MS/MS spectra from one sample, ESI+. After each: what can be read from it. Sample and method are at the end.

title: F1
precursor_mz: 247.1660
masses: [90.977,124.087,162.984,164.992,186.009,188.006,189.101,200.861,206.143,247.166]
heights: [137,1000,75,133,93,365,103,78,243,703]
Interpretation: Best ion formula, uncertain: C12H19N6+. This scan alone may not settle the call. Estimated probability 0.90. It comes off at 596 s.

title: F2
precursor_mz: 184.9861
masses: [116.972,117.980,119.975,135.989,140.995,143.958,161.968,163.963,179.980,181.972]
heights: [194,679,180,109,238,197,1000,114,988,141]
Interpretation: Likely inorganic or metal-containing ion. Estimated probability 0.80. It comes off at 597 s.

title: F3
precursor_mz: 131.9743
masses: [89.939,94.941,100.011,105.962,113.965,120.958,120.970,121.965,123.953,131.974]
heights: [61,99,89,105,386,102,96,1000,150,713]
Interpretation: Likely inorganic or metal-containing ion. Estimated probability 0.80. It comes off at 599 s.

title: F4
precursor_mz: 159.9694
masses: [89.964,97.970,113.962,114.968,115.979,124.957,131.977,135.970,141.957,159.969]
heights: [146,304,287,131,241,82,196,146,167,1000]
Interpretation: Likely inorganic or metal-containing ion. Estimated probability 0.80. It comes off at 599 s.

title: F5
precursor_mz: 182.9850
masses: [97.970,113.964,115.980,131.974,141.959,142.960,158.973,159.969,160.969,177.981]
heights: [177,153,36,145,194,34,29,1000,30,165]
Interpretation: Likely inorganic or metal-containing ion. Estimated probability 0.80. It comes off at 600 s.

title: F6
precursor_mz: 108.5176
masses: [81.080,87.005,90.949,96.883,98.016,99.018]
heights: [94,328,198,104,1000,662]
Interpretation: Likely inorganic or metal-containing ion. This scan alone may not settle the call. Estimated probability 0.73. It comes off at 600 s.

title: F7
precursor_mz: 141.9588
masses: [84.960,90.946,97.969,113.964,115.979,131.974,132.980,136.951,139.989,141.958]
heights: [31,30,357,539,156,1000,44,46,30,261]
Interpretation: Likely inorganic or metal-containing ion. Estimated probability 0.80. It comes off at 600 s.

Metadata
Sample origin: Homo sapiens
Acquired on: maXis
Preparation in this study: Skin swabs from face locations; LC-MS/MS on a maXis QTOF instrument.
Time: day 14, 88 hours after use
Treatment: Colgate facial cleanser
Material: facial skin swab
Project: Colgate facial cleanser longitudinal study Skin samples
